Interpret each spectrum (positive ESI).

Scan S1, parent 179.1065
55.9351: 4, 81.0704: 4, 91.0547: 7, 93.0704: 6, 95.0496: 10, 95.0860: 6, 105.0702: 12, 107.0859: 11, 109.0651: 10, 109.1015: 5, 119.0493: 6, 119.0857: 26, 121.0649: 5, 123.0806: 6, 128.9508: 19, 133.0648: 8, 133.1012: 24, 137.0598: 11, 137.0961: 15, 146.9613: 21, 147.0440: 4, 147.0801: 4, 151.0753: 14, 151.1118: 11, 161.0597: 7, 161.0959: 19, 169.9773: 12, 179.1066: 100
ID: Likely formula C11H14O2 ([M+H]+, ion C11H15O2+). Elutes at 5.0 min.
Ranked candidates: Loliolide, CC1(C)CC(O)CC2(C)OC(=O)C=C12 as [M+H-H2O]+ 0.19; 4a,7-dimethyl-6,8a-dihydro-5H-chromen-2-one, CC1=CC2OC(=O)C=CC2(C)CC1 as [M+H]+ 0.04; something else 0.77
Assigned peaks: 179.1066 = C11H15O2+ precursor; 161.0959 = C11H13O+ (H2O lost); 151.1118 = C10H15O+ (CO lost); 151.0753 = C9H11O2+ (C2H4 lost); 147.0801 = C10H11O+ (CH4O lost); 137.0961 = C9H13O+ (C2H2O lost); 137.0598 = C8H9O2+ (C3H6 lost); 133.1012 = C10H13+ (CH2O2 lost); 133.0648 = C9H9O+ (C2H6O lost); 123.0806 = C8H11O+ (C3H4O lost); 121.0649 = C8H9O+ (C3H6O lost); 119.0857 = C9H11+ (C2H4O2 lost); 119.0493 = C8H7O+ (C3H8O lost); 109.1015 = C8H13+ (C3H2O2 lost); 109.0651 = C7H9O+ (C4H6O lost); 107.0859 = C8H11+ (C3H4O2 lost); 105.0702 = C8H9+ (C3H6O2 lost); 95.0860 = C7H11+ (C4H4O2 lost); 95.0496 = C6H7O+ (C5H8O lost); 93.0704 = C7H9+ (C4H6O2 lost); 91.0547 = C7H7+ (C4H8O2 lost); 81.0704 = C6H9+ (C5H6O2 lost)

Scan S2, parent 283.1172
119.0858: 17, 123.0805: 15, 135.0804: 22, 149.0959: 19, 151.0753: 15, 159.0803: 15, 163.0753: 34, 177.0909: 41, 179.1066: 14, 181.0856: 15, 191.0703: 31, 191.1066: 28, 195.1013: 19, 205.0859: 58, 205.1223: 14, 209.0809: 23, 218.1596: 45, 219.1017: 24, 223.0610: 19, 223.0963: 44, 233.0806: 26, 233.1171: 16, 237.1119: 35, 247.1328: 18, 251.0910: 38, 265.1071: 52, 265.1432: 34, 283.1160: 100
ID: Neutral losses: H2O to 265.1071, CH4O to 251.0910, CH2O2 to 237.1119, C2H4O2 to 223.0963. Low-mass fragments fit 159.0803 C11H11O+, 135.0804 C9H11O+, 123.0805 C8H11O+, 119.0858 C9H11+. Elutes at 5.0 min.

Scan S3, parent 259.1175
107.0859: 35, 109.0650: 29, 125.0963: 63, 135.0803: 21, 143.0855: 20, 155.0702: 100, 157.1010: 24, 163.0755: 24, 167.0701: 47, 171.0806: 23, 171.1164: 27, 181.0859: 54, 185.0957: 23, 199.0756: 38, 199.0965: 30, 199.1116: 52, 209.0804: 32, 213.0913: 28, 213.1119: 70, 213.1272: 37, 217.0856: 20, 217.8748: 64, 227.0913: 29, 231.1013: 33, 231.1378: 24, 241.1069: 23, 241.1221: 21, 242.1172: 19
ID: Neutral losses: H2O to 241.1069, CH4O to 227.0913, CH2O2 to 213.1119, C2H4O2 to 199.0965. Low-mass fragments fit 155.0702 C8H11O3+, 135.0803 C9H11O+, 125.0963 C8H13O+, 109.0650 C7H9O+, 107.0859 C8H11+. Elutes at 5.1 min.

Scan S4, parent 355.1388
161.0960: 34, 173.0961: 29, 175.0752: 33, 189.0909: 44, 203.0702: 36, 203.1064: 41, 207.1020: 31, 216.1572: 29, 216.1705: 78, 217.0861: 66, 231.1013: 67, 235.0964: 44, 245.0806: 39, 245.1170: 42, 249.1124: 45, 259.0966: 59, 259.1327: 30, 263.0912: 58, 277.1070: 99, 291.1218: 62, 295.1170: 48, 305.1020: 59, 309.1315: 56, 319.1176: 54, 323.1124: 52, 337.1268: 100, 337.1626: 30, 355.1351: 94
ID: Neutral losses: CH4O to 323.1124, 2 H2O to 319.1176, C6H12O6 to 175.0752. Low-mass fragments fit 161.0960 C11H13O+. Elutes at 5.2 min.

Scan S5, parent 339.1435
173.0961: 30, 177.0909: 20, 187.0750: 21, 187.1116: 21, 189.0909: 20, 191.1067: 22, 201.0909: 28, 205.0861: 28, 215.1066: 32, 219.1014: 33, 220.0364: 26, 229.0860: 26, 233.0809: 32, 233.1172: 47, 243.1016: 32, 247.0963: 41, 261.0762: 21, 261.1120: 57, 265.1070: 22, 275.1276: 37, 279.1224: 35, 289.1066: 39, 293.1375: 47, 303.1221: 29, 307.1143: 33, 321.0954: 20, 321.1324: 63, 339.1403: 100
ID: Neutral losses: 2 H2O to 303.1221, C2H4O2 to 279.1224, CH2O2 + H2O to 275.1276, C6H10O5 to 177.0909. Elutes at 5.2 min.

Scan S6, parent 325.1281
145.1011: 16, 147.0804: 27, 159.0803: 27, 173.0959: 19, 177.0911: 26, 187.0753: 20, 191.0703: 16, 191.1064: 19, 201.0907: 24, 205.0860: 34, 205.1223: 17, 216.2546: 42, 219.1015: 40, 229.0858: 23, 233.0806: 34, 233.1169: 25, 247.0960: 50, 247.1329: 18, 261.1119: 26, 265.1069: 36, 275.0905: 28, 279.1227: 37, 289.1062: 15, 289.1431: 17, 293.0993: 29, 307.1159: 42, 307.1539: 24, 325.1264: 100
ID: Neutral losses: CH2O2 to 279.1227, C2H4O2 to 265.1069, CH2O2 + H2O to 261.1119. Low-mass fragments fit 173.0959 C12H13O+, 159.0803 C11H11O+, 147.0804 C10H11O+, 145.1011 C11H13+. Elutes at 5.2 min.

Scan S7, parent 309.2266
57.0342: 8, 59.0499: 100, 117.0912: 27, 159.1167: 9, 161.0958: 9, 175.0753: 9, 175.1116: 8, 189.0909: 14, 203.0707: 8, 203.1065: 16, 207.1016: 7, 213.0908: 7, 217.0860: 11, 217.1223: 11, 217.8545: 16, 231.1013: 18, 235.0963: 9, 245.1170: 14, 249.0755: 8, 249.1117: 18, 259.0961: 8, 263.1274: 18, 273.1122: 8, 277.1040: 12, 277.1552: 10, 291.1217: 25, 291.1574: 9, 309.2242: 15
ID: Best ion formula, uncertain: C15H33O6+. Elutes at 5.2 min.

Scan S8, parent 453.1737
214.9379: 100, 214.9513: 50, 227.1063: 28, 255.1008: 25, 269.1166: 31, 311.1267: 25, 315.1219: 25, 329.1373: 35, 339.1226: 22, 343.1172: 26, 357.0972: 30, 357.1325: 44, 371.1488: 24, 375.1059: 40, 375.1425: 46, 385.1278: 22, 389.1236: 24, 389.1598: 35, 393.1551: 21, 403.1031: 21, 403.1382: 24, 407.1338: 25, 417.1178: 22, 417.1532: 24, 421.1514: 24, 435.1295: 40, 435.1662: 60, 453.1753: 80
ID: Best ion formula, uncertain: C22H29O10+. A better scan would help confirm this. Elutes at 5.3 min.

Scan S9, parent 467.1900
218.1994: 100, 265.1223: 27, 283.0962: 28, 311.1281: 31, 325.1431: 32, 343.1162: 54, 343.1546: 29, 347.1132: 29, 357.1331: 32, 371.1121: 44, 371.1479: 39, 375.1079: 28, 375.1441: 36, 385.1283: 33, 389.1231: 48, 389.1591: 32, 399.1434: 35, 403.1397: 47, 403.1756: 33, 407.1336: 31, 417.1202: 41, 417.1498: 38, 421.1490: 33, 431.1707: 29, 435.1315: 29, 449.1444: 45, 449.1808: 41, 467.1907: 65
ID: Likely metal adduct ion. Elutes at 5.3 min.

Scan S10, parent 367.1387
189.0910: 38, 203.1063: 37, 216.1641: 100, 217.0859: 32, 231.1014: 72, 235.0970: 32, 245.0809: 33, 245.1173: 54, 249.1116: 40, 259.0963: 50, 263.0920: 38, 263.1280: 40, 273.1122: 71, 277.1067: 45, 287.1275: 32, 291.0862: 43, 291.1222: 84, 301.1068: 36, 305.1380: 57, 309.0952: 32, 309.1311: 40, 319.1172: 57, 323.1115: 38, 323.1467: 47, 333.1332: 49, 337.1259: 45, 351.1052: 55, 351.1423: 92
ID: Best ion formula, uncertain: C18H23O8+. Elutes at 5.3 min.
Assigned peaks: 305.1380 = C17H21O5+ (CH2O3 lost); 301.1068 = C17H17O5+ (CH6O3 lost); 291.1222 = C16H19O5+ (C2H4O3 lost); 291.0862 = C15H15O6+ (C3H8O2 lost); 287.1275 = C17H19O4+ (CH4O4 lost); 277.1067 = C15H17O5+ (C3H6O3 lost); 273.1122 = C16H17O4+ (C2H6O4 lost); 263.1280 = C15H19O4+ (C3H4O4 lost); 263.0920 = C14H15O5+ (C4H8O3 lost); 259.0963 = C15H15O4+ (C3H8O4 lost); 249.1116 = C14H17O4+ (C4H6O4 lost); 245.1173 = C15H17O3+ (C3H6O5 lost); 245.0809 = C14H13O4+ (C4H10O4 lost); 235.0970 = C13H15O4+ (C5H8O4 lost); 231.1014 = C14H15O3+ (C4H8O5 lost); 217.0859 = C13H13O3+ (C5H10O5 lost); 203.1063 = C13H15O2+ (C5H8O6 lost); 189.0910 = C12H13O2+ (C6H10O6 lost)

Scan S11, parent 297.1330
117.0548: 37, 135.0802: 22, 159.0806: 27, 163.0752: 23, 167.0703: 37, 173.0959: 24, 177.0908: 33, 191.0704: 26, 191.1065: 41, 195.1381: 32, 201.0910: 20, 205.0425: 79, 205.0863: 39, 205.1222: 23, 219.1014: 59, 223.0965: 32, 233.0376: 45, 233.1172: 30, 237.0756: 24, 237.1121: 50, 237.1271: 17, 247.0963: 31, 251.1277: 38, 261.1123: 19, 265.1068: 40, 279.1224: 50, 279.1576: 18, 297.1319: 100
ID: Neutral losses: H2O to 279.1224, CH4O to 265.1068, CH2O2 to 251.1277, C2H4O2 to 237.1121. Low-mass fragments fit 173.0959 C12H13O+, 135.0802 C9H11O+, 117.0548 C5H9O3+. Elutes at 5.4 min.

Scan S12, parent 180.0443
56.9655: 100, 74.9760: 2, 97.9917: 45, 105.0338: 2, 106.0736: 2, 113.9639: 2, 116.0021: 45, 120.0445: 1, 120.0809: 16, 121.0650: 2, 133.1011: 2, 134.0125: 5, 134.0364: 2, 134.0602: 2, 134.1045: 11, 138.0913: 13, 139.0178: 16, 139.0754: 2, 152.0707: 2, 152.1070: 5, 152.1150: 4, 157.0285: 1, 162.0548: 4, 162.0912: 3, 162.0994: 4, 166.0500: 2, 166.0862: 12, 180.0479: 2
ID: Likely calcium adduct ion: CaC6H10N3O+. Elutes at 5.4 min.

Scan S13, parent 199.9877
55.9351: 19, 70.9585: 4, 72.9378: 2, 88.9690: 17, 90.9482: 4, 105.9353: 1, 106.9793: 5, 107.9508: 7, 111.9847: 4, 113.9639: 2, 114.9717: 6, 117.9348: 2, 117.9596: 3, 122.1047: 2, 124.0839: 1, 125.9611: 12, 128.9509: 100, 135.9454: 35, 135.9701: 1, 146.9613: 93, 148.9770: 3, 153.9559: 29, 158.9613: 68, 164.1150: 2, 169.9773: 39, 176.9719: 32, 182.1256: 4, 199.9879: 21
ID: Likely inorganic or metal-containing ion. Elutes at 5.4 min.

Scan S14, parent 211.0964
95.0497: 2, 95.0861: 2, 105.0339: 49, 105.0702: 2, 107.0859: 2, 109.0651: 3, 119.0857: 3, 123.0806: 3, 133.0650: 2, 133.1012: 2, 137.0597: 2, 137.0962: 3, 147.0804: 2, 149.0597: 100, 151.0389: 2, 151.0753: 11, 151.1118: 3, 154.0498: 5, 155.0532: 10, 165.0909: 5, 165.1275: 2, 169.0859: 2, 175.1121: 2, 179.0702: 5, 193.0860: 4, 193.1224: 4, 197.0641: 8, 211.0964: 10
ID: Tentatively 2-(2-Hydroxyethoxy)ethyl benzoate, O=C(OCCOCCO)c1ccccc1 or a related isomer (C11H14O4, [M+H]+). Likely class: Benzene and substituted derivatives. Elutes at 5.4 min.
Ranked candidates for C11H14O4 [M+H]+: 2-(2-Hydroxyethoxy)ethyl benzoate, O=C(OCCOCCO)c1ccccc1 0.33; something else 0.67
Assigned peaks: 211.0964 = C11H15O4+ precursor; 193.0860 = C11H13O3+ (H2O lost); 179.0702 = C10H11O3+ (CH4O lost); 165.0909 = C10H13O2+ (CH2O2 lost); 151.0753 = C9H11O2+ (C2H4O2 lost); 149.0597 = C9H9O2+ (C2H6O2 lost); 105.0339 = C7H5O+ (C4H10O3 lost)

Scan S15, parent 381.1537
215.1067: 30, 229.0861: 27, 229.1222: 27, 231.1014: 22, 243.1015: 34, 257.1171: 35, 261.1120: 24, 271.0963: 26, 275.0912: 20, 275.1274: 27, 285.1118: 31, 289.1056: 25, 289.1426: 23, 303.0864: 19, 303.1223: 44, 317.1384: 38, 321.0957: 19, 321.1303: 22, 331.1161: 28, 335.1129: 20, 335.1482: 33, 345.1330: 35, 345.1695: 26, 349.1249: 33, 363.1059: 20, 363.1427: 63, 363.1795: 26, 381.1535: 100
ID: Likely formula C19H24O8 ([M+H]+, ion C19H25O8+). Elutes at 5.4 min.
Assigned peaks: 381.1535 = C19H25O8+ precursor; 345.1330 = C19H21O6+ (2 H2O lost); 335.1129 = C17H19O7+ (C2H6O lost); 317.1384 = C18H21O5+ (CH2O2 + H2O lost); 303.1223 = C17H19O5+ (C2H6O3 lost); 303.0864 = C16H15O6+ (C3H10O2 lost); 285.1118 = C17H17O4+ (C2H8O4 lost); 275.1274 = C16H19O4+ (C3H6O4 lost); 275.0912 = C15H15O5+ (C4H10O3 lost); 271.0963 = C16H15O4+ (C3H10O4 lost); 261.1120 = C15H17O4+ (C4H8O4 lost); 257.1171 = C16H17O3+ (C3H8O5 lost); 243.1015 = C15H15O3+ (C4H10O5 lost); 231.1014 = C14H15O3+ (C5H10O5 lost); 229.1222 = C15H17O2+ (C4H8O6 lost); 229.0861 = C14H13O3+ (C5H12O5 lost); 215.1067 = C14H15O2+ (C5H10O6 lost)

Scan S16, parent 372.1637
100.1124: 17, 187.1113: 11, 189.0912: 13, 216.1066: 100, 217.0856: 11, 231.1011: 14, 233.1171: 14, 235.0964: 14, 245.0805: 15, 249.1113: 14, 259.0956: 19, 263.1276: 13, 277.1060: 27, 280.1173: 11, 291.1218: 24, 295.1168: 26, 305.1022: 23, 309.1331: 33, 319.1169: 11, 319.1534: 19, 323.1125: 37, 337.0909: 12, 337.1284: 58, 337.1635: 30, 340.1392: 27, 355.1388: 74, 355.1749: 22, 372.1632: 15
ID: The ion is C17H26NO8+. Elutes at 5.5 min.
Assigned peaks: 372.1632 = C17H26NO8+ precursor; 355.1388 = C17H23O8+ (NH3 lost); 340.1392 = C16H22NO7+ (CH4O lost); 337.1284 = C17H21O7+ (H2O + NH3 lost); 323.1125 = C16H19O7+ (CH7NO lost); 309.1331 = C16H21O6+ (CH5NO2 lost); 305.1022 = C16H17O6+ (CH9NO2 lost); 263.1276 = C15H19O4+ (C2H7NO4 lost); 245.0805 = C14H13O4+ (C3H13NO4 lost); 235.0964 = C13H15O4+ (C4H11NO4 lost); 233.1171 = C14H17O3+ (C3H9NO5 lost); 231.1011 = C14H15O3+ (C3H11NO5 lost); 189.0912 = C12H13O2+ (C5H13NO6 lost); 187.1113 = C13H15O+ (C4H11NO7 lost)

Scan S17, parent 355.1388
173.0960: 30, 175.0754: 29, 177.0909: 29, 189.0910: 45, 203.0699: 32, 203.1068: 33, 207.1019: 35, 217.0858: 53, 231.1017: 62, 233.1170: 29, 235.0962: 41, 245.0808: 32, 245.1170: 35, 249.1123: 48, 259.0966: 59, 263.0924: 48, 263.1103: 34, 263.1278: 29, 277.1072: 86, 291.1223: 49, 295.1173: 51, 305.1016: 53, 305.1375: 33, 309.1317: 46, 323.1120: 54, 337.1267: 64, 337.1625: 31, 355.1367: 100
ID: Neutral losses: C2H4O2 to 295.1173, CH2O2 + H2O to 291.1223, C6H12O6 to 175.0754. Low-mass fragments fit 173.0960 C12H13O+. Elutes at 5.7 min.

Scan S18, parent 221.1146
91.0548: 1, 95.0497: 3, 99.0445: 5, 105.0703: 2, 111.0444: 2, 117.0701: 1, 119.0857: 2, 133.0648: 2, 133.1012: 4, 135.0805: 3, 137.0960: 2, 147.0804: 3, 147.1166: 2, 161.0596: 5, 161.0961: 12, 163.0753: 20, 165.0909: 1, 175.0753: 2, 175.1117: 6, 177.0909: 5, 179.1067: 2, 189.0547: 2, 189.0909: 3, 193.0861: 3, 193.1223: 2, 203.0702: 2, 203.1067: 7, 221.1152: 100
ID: Likely formula C11H18O3 ([M+Na]+, ion C11H18NaO3+). Elutes at 5.7 min.

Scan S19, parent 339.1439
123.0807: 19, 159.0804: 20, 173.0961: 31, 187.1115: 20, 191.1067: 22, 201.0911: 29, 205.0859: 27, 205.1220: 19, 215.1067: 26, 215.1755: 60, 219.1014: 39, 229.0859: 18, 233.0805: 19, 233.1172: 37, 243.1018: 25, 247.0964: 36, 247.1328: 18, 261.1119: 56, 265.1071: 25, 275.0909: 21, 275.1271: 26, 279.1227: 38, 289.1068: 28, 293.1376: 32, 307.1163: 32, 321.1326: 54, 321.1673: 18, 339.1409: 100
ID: Neutral losses: C2H4O2 to 279.1227, C6H12O6 to 159.0804. Low-mass fragments fit 159.0804 C11H11O+, 123.0807 C8H11O+. Elutes at 5.7 min.

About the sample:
Source given for the study: environmental samples
This injection: extract: PPL solid-phase extraction; method: laboratory 8; material: algae extract 15% in marine DOM
Data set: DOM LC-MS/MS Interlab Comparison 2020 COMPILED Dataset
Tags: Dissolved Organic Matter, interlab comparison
